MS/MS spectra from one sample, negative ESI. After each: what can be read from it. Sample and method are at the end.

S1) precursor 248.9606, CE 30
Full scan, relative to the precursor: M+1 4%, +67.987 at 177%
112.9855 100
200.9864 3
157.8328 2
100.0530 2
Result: Likely inorganic or metal-containing ion. Elutes at 476 s.

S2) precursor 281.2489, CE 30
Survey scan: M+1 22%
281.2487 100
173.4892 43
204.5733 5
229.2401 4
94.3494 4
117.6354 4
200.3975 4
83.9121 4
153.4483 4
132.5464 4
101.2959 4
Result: Best ion formula, uncertain: C18H33O2-. This scan alone may not settle the call. Elutes at 472 s.

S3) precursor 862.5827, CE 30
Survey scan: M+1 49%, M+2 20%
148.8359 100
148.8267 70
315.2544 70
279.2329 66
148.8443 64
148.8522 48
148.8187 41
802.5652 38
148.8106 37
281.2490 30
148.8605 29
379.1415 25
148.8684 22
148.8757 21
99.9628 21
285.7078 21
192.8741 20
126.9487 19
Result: Best ion formula, uncertain: C45H85NO12P-. Some main peaks are unassigned, so the spectrum may be mixed. Elutes at 471 s.

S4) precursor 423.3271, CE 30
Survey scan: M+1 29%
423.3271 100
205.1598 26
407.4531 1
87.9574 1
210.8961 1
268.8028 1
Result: Ion C29H43O2-, likely [M-H]- of C29H44O2; structure open. Class: Benzene and substituted derivatives. Elutes at 482 s.
Possible structures for C29H44O2 [M-H]- (probability): 0.14 CC(C)(C)c1cc(Cc2cc(C(C)(C)C)cc(C(C)(C)C)c2O)c(O)c(C(C)(C)C)c1; 0.09 Antioxidant 702, CC(C)(C)c1cc(Cc2cc(C(C)(C)C)c(O)c(C(C)(C)C)c2)cc(C(C)(C)C)c1O; 0.07 CC(C)(C)CC(C)(C)c1ccc(O)c(Cc2cc(C(C)(C)CC(C)(C)C)ccc2O)c1; 0.05 CCCCCCCc1cc(C)cc(Cc2cc(C)cc(CCCCCCC)c2O)c1O; 0.65 not listed

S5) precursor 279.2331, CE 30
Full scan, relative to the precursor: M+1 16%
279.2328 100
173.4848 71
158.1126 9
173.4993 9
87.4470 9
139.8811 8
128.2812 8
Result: Best ion formula, uncertain: C18H31O2-. This scan alone may not settle the call. Elutes at 478 s.

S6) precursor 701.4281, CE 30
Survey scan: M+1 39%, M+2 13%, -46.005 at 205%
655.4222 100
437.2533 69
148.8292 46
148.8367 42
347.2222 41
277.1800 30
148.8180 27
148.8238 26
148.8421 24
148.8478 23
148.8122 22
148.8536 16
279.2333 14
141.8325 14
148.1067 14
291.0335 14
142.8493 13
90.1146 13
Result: Main product ions: 655.4222 C39H59O8-, 437.2533 C24H37O7-, 347.2222 C21H31O4-, 277.1800 C17H25O3-. Best ion formula, uncertain: C40H61O10-. Some main peaks are unassigned, so the spectrum may be mixed. Elutes at 480 s.

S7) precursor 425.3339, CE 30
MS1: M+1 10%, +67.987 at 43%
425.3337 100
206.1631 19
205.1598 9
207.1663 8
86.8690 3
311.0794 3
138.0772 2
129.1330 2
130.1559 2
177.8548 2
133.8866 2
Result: Best ion formula, uncertain: C29H43O2-. What was isolated is the M+2 isotope of that ion. Elutes at 469 s.

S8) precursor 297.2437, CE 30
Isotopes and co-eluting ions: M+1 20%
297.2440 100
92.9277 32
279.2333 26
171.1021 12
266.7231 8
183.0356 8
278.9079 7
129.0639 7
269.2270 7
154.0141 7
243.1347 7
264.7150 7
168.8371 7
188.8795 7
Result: Assigned ions: 279.2333 C18H31O2-, 171.1021 C9H15O3-. Best ion formula, uncertain: C18H33O3-. Elutes at 487 s.

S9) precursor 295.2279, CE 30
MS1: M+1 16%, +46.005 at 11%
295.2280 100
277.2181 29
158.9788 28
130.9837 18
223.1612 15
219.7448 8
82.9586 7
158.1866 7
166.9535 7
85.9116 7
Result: The ion is C18H31O3-. Elutes at 474 s.

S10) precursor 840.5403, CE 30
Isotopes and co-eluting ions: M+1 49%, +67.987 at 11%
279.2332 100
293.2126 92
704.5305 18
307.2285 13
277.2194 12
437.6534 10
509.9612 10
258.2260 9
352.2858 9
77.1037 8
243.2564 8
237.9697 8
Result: Probably PC 36:5;O, C44H78NO9P, as [M+HCOO]-. Elutes at 480 s.

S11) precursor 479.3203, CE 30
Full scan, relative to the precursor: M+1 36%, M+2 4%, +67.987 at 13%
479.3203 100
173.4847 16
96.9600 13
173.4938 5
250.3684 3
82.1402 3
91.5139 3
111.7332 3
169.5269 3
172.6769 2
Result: Best ion formula, uncertain: C28H47O4S-. This scan alone may not settle the call. Elutes at 486 s.

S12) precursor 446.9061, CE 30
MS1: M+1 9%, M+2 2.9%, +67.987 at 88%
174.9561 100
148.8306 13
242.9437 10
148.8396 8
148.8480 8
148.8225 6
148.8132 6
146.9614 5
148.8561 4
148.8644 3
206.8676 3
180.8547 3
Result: Likely inorganic or metal-containing ion. Elutes at 478 s.

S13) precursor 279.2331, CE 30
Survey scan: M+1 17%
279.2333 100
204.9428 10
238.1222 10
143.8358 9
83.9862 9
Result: Best ion formula, uncertain: C18H31O2-. May be an in-source fragment. Elutes at 486 s.

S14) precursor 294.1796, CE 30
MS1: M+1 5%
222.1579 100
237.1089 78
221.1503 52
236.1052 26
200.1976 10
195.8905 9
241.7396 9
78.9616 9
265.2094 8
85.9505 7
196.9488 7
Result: The ion is C17H25O4-. What was isolated is the M+1 isotope of that ion. Elutes at 469 s.

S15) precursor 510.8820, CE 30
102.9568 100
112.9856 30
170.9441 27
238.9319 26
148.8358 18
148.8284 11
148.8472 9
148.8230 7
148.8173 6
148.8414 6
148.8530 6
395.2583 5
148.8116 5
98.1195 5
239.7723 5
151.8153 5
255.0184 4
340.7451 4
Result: Likely inorganic or metal-containing ion. The spectrum may be mixed. Elutes at 473 s.

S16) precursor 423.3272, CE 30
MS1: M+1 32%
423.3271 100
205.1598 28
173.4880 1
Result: Ion C29H43O2-, likely [M-H]- of C29H44O2; structure open. This scan alone may not settle the call. Elutes at 475 s.
Possible structures for C29H44O2 [M-H]- (probability): 0.12 CC(C)(C)c1cc(Cc2cc(C(C)(C)C)cc(C(C)(C)C)c2O)c(O)c(C(C)(C)C)c1; 0.08 Antioxidant 702, CC(C)(C)c1cc(Cc2cc(C(C)(C)C)c(O)c(C(C)(C)C)c2)cc(C(C)(C)C)c1O; 0.06 2,6-dibutyl-4-[(2,6-dibutyl-4-hydroxyphenyl)methyl]phenol, CCCCc1cc(Cc2c(CCCC)cc(O)cc2CCCC)cc(CCCC)c1O; 0.05 CCCCCCCc1cc(C)cc(Cc2cc(C)cc(CCCCCCC)c2O)c1O; 0.69 not listed

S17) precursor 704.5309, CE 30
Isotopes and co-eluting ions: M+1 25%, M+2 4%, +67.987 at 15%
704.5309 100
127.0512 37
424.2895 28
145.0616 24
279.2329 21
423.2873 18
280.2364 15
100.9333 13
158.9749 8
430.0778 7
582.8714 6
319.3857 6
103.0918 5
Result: Best ion formula, uncertain: C41H71N2O7-. What was isolated is the M+1 isotope of that ion. Elutes at 476 s.

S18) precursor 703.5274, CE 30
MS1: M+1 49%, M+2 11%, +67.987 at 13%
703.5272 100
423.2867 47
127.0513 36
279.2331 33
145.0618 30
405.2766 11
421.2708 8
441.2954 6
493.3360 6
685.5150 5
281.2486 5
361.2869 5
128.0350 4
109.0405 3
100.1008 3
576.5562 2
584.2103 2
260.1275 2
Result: Peaks explained: 423.2867 C23H39N2O5-, 279.2331 C18H31O2-, 127.0513 C5H7N2O2-. Best ion formula, uncertain: C41H71N2O7-. Elutes at 469 s.

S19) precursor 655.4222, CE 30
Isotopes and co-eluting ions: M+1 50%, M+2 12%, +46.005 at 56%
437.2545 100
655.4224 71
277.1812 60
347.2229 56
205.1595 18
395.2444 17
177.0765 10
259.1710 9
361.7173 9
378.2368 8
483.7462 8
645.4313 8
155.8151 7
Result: Tentatively CC(C)(C)c1cc(CCC(=O)OCC(CO)(CO)COC(=O)CCc2cc(C(C)(C)C)c(O)c(C(C)(C)C)c2)cc(C(C)(C)C)c1O or a related isomer (C39H60O8, [M-H]-). Class: Benzene and substituted derivatives. Elutes at 477 s.
Possible structures for C39H60O8 [M-H]- (probability): 0.38 CC(C)(C)c1cc(CCC(=O)OCC(CO)(CO)COC(=O)CCc2cc(C(C)(C)C)c(O)c(C(C)(C)C)c2)cc(C(C)(C)C)c1O; 0.62 not listed

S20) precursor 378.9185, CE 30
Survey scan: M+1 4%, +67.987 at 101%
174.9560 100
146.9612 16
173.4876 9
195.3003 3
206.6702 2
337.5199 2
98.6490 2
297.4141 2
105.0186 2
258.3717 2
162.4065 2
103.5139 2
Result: Likely inorganic or metal-containing ion. This scan alone may not settle the call. Elutes at 481 s.

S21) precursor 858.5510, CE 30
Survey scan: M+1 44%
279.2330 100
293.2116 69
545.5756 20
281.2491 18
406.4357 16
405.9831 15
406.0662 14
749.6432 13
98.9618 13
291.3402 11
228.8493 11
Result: Best ion formula, uncertain: C45H81NO12P-. This scan alone may not settle the call. Elutes at 478 s.

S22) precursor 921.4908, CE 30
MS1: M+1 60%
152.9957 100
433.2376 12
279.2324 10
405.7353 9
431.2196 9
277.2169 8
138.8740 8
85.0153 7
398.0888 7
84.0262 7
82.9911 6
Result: Fragment formulas: 431.2196 C21H36O7P-, 279.2324 C18H31O2-, 277.2169 C18H29O2-, 152.9957 C3H6O5P-. Tentatively CCC=CC=CC=CCCCCCCCCCC(=O)OCC(O)COP(=O)(O)OCC(O)COP(=O)(O)OCC(O)COC(=O)CCCCCCCCC=CC=CCCCCC or a related isomer (C45H80O15P2, [M-H]-). Class: Glycerophospholipids. Elutes at 470 s.
Possible structures for C45H80O15P2 [M-H]- (probability): 0.42 CCC=CC=CC=CCCCCCCCCCC(=O)OCC(O)COP(=O)(O)OCC(O)COP(=O)(O)OCC(O)COC(=O)CCCCCCCCC=CC=CCCCCC; 0.58 not listed

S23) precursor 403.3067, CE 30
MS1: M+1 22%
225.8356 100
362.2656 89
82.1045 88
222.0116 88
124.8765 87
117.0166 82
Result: Best ion formula, uncertain: C22H43O6-. Some main peaks are unassigned, so the spectrum may be mixed. Elutes at 474 s.

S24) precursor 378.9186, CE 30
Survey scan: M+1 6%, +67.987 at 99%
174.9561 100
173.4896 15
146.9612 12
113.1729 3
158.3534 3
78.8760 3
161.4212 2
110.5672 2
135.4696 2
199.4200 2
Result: Likely inorganic or metal-containing ion. This scan alone may not settle the call. Elutes at 474 s.

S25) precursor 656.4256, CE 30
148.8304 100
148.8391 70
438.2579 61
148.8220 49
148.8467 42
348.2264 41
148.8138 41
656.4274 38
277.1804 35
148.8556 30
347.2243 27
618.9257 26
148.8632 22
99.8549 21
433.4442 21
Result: The ion is C39H59O8-. What was isolated is the M+1 isotope of that ion. The spectrum may be mixed. Elutes at 482 s.

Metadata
Sample origin: Helicoverpa armigera
Mass spectrometer: Thermo Fusion Tribrid Orbitrap
Time: mid response (12-24 h)
Material: whole larvae
Method: negative mode
Medium: artificial diet
Treatment: artificial diet (control)
Sample metadata: sample source: Mid
Dataset: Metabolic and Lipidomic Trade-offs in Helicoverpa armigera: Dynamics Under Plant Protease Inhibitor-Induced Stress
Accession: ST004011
